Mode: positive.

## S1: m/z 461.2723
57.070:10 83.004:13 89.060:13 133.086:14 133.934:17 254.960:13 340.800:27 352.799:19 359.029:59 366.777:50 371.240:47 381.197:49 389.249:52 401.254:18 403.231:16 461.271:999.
Reads as siloxane background ion. This scan alone may not settle the call. Observed at 15.9 min.

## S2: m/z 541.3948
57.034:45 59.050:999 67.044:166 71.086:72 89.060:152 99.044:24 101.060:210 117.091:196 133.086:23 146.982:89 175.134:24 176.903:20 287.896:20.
Tentatively PPG (9), CC(O)COC(C)COC(C)COC(C)COC(C)COC(C)COC(C)COC(C)COC(C)CO (C27H56O10, [M+H]+). Likely class: Organooxygen compounds. Observed at 15.9 min.
Ranked candidates for C27H56O10 [M+H]+: PPG (9), CC(O)COC(C)COC(C)COC(C)COC(C)COC(C)COC(C)COC(C)COC(C)CO: 69%; other: 31%
Fragment ions: m/z 57.034 C3H5O+; m/z 59.050 C3H7O+; m/z 71.086 C5H11+; m/z 89.060 C4H9O2+; m/z 101.060 C5H9O2+; m/z 117.091 C6H13O2+

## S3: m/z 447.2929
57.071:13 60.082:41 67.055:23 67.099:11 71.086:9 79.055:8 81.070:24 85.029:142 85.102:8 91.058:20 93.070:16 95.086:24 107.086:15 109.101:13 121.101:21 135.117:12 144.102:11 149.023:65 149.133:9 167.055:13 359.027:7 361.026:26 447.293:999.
Likely PPG (7), CC(O)COC(C)COC(C)COC(C)COC(C)COC(C)COC(C)CO (C21H44O8, [M+Na]+). Likely class: Organooxygen compounds. Another ion of the same compound would help confirm this. Observed at 15.9 min.
Fragment ions: m/z 57.071 C4H9+; m/z 67.055 C5H7+; m/z 71.086 C5H11+; m/z 79.055 C6H7+; m/z 81.070 C6H9+; m/z 85.029 C4H5O2+; m/z 85.102 C6H13+; m/z 93.070 C7H9+; m/z 95.086 C7H11+; m/z 107.086 C8H11+; m/z 109.101 C8H13+; m/z 121.101 C9H13+; m/z 135.117 C10H15+; m/z 149.133 C11H17+; m/z 167.055 C5H11O6+; m/z 447.293 C21H44NaO8+ (precursor)

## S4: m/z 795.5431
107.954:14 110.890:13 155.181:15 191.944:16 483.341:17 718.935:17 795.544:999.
Best ion formula, uncertain: C39H80NaO14+. Another ion of the same compound would help confirm this. Observed at 15.9 min.

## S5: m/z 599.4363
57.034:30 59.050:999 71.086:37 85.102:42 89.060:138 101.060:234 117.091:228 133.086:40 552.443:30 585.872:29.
Tentatively CC(O)COC(C)COC(C)COC(C)COC(C)COCC(C)OCC(C)OCC(C)OCC(C)OCC(C)O or a related isomer (C30H62O11, [M+H]+). Likely class: Organooxygen compounds. Observed at 15.9 min.
Ranked candidates for C30H62O11 [M+H]+: PPG (10), CC(O)COC(C)COC(C)COC(C)COC(C)COC(C)COC(C)COC(C)COC(C)COC(C)CO: 30%; CC(O)COC(C)COC(C)COC(C)COC(C)COCC(C)OCC(C)OCC(C)OCC(C)OCC(C)O: 13%; other: 57%
Fragment ions: m/z 59.050 C3H7O+; m/z 85.102 C6H13+; m/z 89.060 C4H9O2+; m/z 101.060 C5H9O2+; m/z 117.091 C6H13O2+

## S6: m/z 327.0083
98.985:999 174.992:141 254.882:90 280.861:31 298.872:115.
Best ion formula, uncertain: C9H19Cl3O4P+. Likely class: Organic phosphoric acids and derivatives. Observed at 16.0 min.
Ranked candidates for C9H18Cl3O4P [M+H]+: Tris(1-chloro-2-propyl)phosphate, CC(CCl)OP(=O)(OC(C)CCl)OC(C)CCl: 22%; other: 78%

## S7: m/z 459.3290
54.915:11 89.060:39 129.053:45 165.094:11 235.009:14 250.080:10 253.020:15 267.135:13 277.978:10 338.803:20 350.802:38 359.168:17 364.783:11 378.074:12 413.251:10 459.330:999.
Best ion formula, uncertain: C23H48NaO7+. This scan alone may not settle the call. Observed at 16.0 min.

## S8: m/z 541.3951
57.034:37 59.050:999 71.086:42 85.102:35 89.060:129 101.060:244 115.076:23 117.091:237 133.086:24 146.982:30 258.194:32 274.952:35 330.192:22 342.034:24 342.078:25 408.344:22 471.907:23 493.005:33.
Tentatively PPG (9), CC(O)COC(C)COC(C)COC(C)COC(C)COC(C)COC(C)COC(C)COC(C)CO (C27H56O10, [M+H]+). Likely class: Organooxygen compounds. Observed at 16.0 min.
Ranked candidates for C27H56O10 [M+H]+: PPG (9), CC(O)COC(C)COC(C)COC(C)COC(C)COC(C)COC(C)COC(C)COC(C)CO: 70%; other: 30%
Fragment ions: m/z 59.050 C3H7O+; m/z 71.086 C5H11+; m/z 89.060 C4H9O2+; m/z 101.060 C5H9O2+; m/z 117.091 C6H13O2+

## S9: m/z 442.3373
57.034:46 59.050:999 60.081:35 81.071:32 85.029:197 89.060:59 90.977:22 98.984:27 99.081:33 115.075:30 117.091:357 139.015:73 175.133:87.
Likely PPG (7), CC(O)COC(C)COC(C)COC(C)COC(C)COC(C)COC(C)CO (C21H44O8, [M+NH4]+). Likely class: Organooxygen compounds. Observed at 16.0 min.
Ranked candidates for C21H44O8 [M+NH4]+: PPG (7), CC(O)COC(C)COC(C)COC(C)COC(C)COC(C)COC(C)CO: 82%; CC(O)COCC(C)OCC(C)OCC(C)OCC(C)OCC(C)OCC(C)O: 3%; other: 15%
Fragment ions: m/z 57.034 C3H5O+; m/z 59.050 C3H7O+; m/z 85.029 C4H5O2+; m/z 89.060 C4H9O2+; m/z 117.091 C6H13O2+; m/z 175.133 C9H19O3+

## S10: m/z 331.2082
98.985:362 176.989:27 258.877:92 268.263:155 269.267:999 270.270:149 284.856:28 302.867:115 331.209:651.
Best ion formula, uncertain: C15H32NaO6+. Another ion of the same compound would help confirm this. Some main peaks are unassigned, so the spectrum may be mixed. Observed at 16.0 min.

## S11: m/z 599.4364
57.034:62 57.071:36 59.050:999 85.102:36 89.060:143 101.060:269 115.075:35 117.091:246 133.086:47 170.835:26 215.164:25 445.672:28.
Tentatively CC(O)COC(C)COC(C)COC(C)COC(C)COCC(C)OCC(C)OCC(C)OCC(C)OCC(C)O or a related isomer (C30H62O11, [M+H]+). Likely class: Organooxygen compounds. Observed at 16.0 min.
Ranked candidates for C30H62O11 [M+H]+: PPG (10), CC(O)COC(C)COC(C)COC(C)COC(C)COC(C)COC(C)COC(C)COC(C)COC(C)CO: 30%; CC(O)COC(C)COC(C)COC(C)COC(C)COCC(C)OCC(C)OCC(C)OCC(C)OCC(C)O: 13%; other: 57%
Fragment ions: m/z 57.034 C3H5O+; m/z 59.050 C3H7O+; m/z 89.060 C4H9O2+; m/z 101.060 C5H9O2+; m/z 117.091 C6H13O2+; m/z 133.086 C6H13O3+

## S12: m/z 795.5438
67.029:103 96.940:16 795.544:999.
Best ion formula, uncertain: C39H80NaO14+. Another ion of the same compound would help confirm this. Observed at 16.0 min.

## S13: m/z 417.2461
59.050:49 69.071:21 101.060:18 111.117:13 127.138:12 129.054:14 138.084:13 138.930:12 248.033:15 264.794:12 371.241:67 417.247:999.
Tentative formulas, best first: C25H37O3S+ (score 0.22, explains 42%). Losses from the precursor: CH2O2 to 371.241. Low-mass fragments fit 111.117 C8H15+, 101.060 C5H9O2+, 69.071 C5H9+. Observed at 16.1 min.

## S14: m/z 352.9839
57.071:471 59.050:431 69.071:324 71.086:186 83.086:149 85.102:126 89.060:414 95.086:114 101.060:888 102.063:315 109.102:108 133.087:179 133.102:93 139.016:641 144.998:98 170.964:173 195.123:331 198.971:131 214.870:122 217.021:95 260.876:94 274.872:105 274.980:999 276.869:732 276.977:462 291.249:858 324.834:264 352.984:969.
Low-mass fragments fit 133.102 C10H13+, 133.087 C6H13O3+, 109.102 C8H13+, 101.060 C5H9O2+, 95.086 C7H11+, 89.060 C4H9O2+, 85.102 C6H13+, 83.086 C6H11+, 71.086 C5H11+, 69.071 C5H9+, 59.050 C3H7O+, 57.071 C4H9+. Commonly read as 133.087 (polyethylene glycol unit), 89.060 (polyethylene glycol unit), though other structures fit. Observed at 16.1 min.

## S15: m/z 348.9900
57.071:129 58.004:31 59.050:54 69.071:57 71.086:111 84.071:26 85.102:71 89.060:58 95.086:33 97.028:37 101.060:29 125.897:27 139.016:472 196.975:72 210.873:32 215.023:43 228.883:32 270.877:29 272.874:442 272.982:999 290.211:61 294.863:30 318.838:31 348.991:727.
Likely Tris(1-chloro-2-propyl)phosphate, CC(CCl)OP(=O)(OC(C)CCl)OC(C)CCl or a close isomer (C9H18Cl3O4P, [M+Na]+). Likely class: Organic phosphoric acids and derivatives. Observed at 16.1 min.
Ranked candidates for C9H18Cl3O4P [M+Na]+: Tris(1-chloro-2-propyl)phosphate, CC(CCl)OP(=O)(OC(C)CCl)OC(C)CCl: 47%; Tris(3-chloropropyl) phosphate, O=P(OCCCCl)(OCCCCl)OCCCCl: 9%; Tris(2-chloropropyl) phosphate, CC(Cl)COP(=O)(OCC(C)Cl)OCC(C)Cl: 6%; bis(1-chloropropan-2-yl) 2-chloropropyl phosphate, CC(Cl)COP(=O)(OC(C)CCl)OC(C)CCl: 5%; other: 33%
Fragment ions: m/z 57.071 C4H9+; m/z 59.050 C3H7O+; m/z 69.071 C5H9+; m/z 71.086 C5H11+; m/z 85.102 C6H13+; m/z 272.982 C6H13Cl2NaO4P+ loss of C3H5Cl; m/z 348.991 C9H18Cl3NaO4P+ (precursor)

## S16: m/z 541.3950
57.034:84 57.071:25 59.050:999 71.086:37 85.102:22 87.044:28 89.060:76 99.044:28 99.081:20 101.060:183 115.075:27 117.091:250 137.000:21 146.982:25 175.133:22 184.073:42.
Likely PPG (9), CC(O)COC(C)COC(C)COC(C)COC(C)COC(C)COC(C)COC(C)COC(C)CO (C27H56O10, [M+H]+). Likely class: Organooxygen compounds. Observed at 16.1 min.
Ranked candidates for C27H56O10 [M+H]+: PPG (9), CC(O)COC(C)COC(C)COC(C)COC(C)COC(C)COC(C)COC(C)COC(C)CO: 70%; other: 30%
Fragment ions: m/z 57.034 C3H5O+; m/z 59.050 C3H7O+; m/z 89.060 C4H9O2+; m/z 101.060 C5H9O2+; m/z 117.091 C6H13O2+

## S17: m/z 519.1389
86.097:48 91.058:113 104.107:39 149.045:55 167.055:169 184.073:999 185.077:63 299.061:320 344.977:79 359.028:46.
Reads as metal adduct ion. Observed at 16.1 min.

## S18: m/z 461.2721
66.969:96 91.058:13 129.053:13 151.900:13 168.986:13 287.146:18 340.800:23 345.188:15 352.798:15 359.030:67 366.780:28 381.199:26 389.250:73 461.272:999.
Reads as siloxane background ion. This scan alone may not settle the call. Observed at 16.1 min.

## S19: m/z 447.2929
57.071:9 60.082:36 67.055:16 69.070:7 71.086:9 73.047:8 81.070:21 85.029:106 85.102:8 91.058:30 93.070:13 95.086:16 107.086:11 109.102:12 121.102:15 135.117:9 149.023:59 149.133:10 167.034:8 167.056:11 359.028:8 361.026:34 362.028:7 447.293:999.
Likely PPG (7), CC(O)COC(C)COC(C)COC(C)COC(C)COC(C)COC(C)CO (C21H44O8, [M+Na]+). Likely class: Organooxygen compounds. Another ion of the same compound would help confirm this. Observed at 16.1 min.
Fragment ions: m/z 57.071 C4H9+; m/z 67.055 C5H7+; m/z 69.070 C5H9+; m/z 71.086 C5H11+; m/z 81.070 C6H9+; m/z 85.029 C4H5O2+; m/z 85.102 C6H13+; m/z 93.070 C7H9+; m/z 95.086 C7H11+; m/z 107.086 C8H11+; m/z 109.102 C8H13+; m/z 121.102 C9H13+; m/z 135.117 C10H15+; m/z 149.133 C11H17+; m/z 167.056 C5H11O6+; m/z 447.293 C21H44NaO8+ (precursor)

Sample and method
Sample origin: Vulcanidas insolatus
MS platform: Q Exactive
Study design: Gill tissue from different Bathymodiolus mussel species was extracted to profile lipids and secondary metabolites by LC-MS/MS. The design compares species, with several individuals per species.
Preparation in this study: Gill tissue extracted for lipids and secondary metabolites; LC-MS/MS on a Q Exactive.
Material: gill tissue
Dataset: Bathymodiolus comp
Repository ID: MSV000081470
